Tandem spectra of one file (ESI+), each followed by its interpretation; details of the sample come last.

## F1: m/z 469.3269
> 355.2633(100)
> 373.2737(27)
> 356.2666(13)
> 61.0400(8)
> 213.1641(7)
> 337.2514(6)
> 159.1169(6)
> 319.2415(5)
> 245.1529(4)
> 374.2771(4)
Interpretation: C25H45N2O6+; most likely C25H41NO6 as [M+NH4]+. No structure assigned. Confidence 0.85. Elutes at 4.9 min.
Peaks:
- m/z 159.1169 C12H15+
- m/z 213.1641 C16H21+
- m/z 245.1529 C16H21O2+
- m/z 319.2415 C24H31+ (loss of CH14N2O6)
- m/z 337.2514 C24H33O+ (loss of CH12N2O5)
- m/z 355.2633 C24H35O2+ (loss of CH10N2O4)
- m/z 373.2737 C24H37O3+ (loss of CH8N2O3)
Chance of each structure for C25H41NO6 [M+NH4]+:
- CC(CCC(=O)O)C1CCC2C3C(O)CC4CC(OC(N)=O)CCC4(C)C3CC(O)C12C (in silico) (22%)
- something else (78%)

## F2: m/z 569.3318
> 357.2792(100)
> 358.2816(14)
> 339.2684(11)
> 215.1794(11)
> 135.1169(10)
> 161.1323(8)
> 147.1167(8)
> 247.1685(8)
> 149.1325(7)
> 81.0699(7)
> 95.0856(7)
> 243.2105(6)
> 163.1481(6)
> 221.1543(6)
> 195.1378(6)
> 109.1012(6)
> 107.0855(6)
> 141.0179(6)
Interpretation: [M+H]+ of C30H48O10; probably CC(CCC(=O)O)C1CCC2C3C(O)CC4CC(OC5OC(C(=O)O)C(O)C(O)C5O)CCC4(C)C3CCC12C or a near isomer. Confidence 0.86. Elutes at 5.0 min.
Peaks:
- m/z 81.0699 C6H9+
- m/z 95.0856 C7H11+
- m/z 107.0855 C8H11+
- m/z 109.1012 C8H13+
- m/z 135.1169 C10H15+
- m/z 141.0179 C6H5O4+
- m/z 147.1167 C11H15+
- m/z 149.1325 C11H17+
- m/z 161.1323 C12H17+
- m/z 163.1481 C12H19+
- m/z 195.1378 C12H19O2+
- m/z 215.1794 C16H23+
- m/z 221.1543 C14H21O2+
- m/z 243.2105 C18H27+
- m/z 247.1685 C16H23O2+
- m/z 339.2684 C24H35O+
- m/z 357.2792 C24H37O2+

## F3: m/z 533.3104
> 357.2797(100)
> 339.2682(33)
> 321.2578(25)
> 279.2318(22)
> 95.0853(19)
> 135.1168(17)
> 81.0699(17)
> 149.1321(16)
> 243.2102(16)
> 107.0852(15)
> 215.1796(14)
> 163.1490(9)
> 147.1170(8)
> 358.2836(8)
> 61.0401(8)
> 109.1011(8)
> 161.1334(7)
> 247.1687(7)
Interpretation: Tentative composition C30H45O8+. Another ion of the same compound would help confirm this. Confidence 0.72. Elutes at 5.0 min.
Peaks:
- m/z 81.0699 C6H9+
- m/z 95.0853 C7H11+
- m/z 107.0852 C8H11+
- m/z 109.1011 C8H13+
- m/z 135.1168 C10H15+
- m/z 147.1170 C11H15+
- m/z 149.1321 C11H17+
- m/z 161.1334 C12H17+
- m/z 163.1490 C12H19+
- m/z 215.1796 C16H23+
- m/z 243.2102 C18H27+
- m/z 247.1687 C16H23O2+
- m/z 279.2318 C18H31O2+
- m/z 321.2578 C24H33+
- m/z 339.2682 C24H35O+ (loss of C6H10O7)
- m/z 357.2797 C24H37O2+ (loss of C6H8O6)

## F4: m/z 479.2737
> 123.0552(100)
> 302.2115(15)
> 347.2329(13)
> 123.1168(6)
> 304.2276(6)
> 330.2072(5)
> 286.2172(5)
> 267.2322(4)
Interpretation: Tentative composition C25H39N2O7+. Confidence 0.59. Elutes at 5.0 min.
Peaks:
- m/z 123.0552 C6H7N2O+
- m/z 123.1168 C9H15+
- m/z 267.2322 C17H31O2+
- m/z 286.2172 C19H28NO+ (loss of C6H11NO6)
- m/z 302.2115 C19H28NO2+ (loss of C6H11NO5)
- m/z 304.2276 C19H30NO2+ (loss of C6H9NO5)
- m/z 330.2072 C20H28NO3+ (loss of C5H11NO4)
- m/z 347.2329 C20H31N2O3+ (loss of C5H8O4)

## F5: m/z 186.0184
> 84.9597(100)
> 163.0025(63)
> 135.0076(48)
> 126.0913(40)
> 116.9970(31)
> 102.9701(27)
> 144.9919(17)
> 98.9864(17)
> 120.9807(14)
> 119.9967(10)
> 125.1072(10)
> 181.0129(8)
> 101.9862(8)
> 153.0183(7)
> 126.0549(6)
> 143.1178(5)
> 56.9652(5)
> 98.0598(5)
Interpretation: Not annotated. Elutes at 5.0 min.

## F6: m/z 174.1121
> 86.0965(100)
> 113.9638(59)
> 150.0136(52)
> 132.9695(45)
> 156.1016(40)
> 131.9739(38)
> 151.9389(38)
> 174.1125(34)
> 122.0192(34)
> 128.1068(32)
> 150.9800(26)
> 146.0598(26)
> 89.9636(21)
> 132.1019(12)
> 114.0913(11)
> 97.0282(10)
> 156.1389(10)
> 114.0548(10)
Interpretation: C8H16NO3+; most likely C8H15NO3 as [M+H]+. No structure assigned. Much of the strong signal is not assigned to this ion. Elutes at 5.0 min.

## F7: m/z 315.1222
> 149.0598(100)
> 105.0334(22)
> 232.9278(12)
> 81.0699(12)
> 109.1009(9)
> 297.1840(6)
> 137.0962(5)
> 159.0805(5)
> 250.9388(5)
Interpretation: [M+H]+ of C18H18O5, probably Diethylene glycol dibenzoate, O=C(OCCOCCOC(=O)c1ccccc1)c1ccccc1. Confidence 0.76. Elutes at 5.0 min.
Peaks:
- m/z 81.0699 C6H9+
- m/z 105.0334 C7H5O+ benzoyl
- m/z 109.1009 C8H13+
- m/z 137.0962 C9H13O+ (loss of C9H6O4)
- m/z 149.0598 C9H9O2+ (loss of C9H10O3)
- m/z 159.0805 C11H11O+ (loss of C7H8O4)
Chance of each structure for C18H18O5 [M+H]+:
- Diethylene glycol dibenzoate, O=C(OCCOCCOC(=O)c1ccccc1)c1ccccc1 (76%)
- 1-(1-benzoyloxyethoxy)ethyl benzoate, CC(OC(=O)c1ccccc1)OC(C)OC(=O)c1ccccc1 (4%)
- something else (20%)

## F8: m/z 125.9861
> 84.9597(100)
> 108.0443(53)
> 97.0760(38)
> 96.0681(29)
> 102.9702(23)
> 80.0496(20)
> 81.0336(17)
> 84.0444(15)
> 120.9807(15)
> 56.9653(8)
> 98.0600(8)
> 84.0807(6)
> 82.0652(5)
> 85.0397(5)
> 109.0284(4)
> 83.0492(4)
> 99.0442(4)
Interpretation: Not annotated. Elutes at 5.1 min.

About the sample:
Organism: Homo sapiens
MS platform: Q Exactive
Preparation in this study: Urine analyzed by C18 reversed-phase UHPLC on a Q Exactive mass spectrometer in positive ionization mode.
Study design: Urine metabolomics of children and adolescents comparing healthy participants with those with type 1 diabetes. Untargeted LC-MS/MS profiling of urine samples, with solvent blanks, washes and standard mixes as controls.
Clinical group: healthy
Method: C18 RP-UHPLC positive mode, Q Exactive
Material: urine
Project: SEED Grants - - Urine
Tags: GNPS, Urine, SEED Grants, Metabolomics
